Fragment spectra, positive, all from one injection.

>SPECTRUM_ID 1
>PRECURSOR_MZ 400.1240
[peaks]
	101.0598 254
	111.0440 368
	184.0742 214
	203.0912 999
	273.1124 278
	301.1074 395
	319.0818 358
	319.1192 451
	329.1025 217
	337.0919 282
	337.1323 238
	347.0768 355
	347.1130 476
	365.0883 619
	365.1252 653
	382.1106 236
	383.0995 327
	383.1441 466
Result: Best ion formula, uncertain: C17H22NO10+. Retention time: 132 s.
Assigned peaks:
101.0598: C5H9O2+
111.0440: C6H7O2+
203.0912: C9H15O5+
273.1124: C16H17O4+
319.0818: C16H15O7+ (CH7NO3 lost)
337.0919: C16H17O8+ (CH5NO2 lost)
347.0768: C17H15O8+ (2 H2O + NH3 lost)

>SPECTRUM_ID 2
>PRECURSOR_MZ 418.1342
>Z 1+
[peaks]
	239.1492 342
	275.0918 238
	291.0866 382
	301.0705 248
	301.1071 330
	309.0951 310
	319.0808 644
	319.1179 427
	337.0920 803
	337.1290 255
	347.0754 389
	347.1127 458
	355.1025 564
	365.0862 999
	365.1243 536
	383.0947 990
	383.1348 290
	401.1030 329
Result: Best ion formula, uncertain: C17H24NO11+. Retention time: 132 s.
Assigned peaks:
275.0918: C15H15O5+
291.0866: C15H15O6+
301.0705: C16H13O6+
319.0808: C16H15O7+ (CH9NO4 lost)
337.0920: C16H17O8+ (CH7NO3 lost)
347.0754: C17H15O8+ (H9NO3 lost)
355.1025: C16H19O9+ (CH5NO2 lost)
365.0862: C17H17O9+ (2 H2O + NH3 lost)

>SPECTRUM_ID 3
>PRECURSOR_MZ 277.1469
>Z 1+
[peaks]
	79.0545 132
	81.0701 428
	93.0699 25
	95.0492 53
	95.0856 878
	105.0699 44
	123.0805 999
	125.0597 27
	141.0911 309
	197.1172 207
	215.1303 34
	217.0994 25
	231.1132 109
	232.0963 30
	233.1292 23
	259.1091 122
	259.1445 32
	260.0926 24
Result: Ranked ion formulas (unconfirmed): C13H25O4S+, score 0.68. Top candidate: [M+H]+ of C13H24O4S. Assuming C13H25O4S+: fragment formulas: 197.1172 C11H17O3+, 141.0911 C8H13O2+, 123.0805 C8H11O+, 105.0699 C8H9+, 95.0856 C7H11+, 95.0492 C6H7O+, 81.0701 C6H9+, 79.0545 C6H7+. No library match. Retention time: 130 s.

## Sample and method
Source given for the study: Ocean Environmental Samples
MS platform: Q Exactive
Method: Q Exactive
Study: 220420 EcoHABMBARI0421 EnvMetabOrbi
Accession: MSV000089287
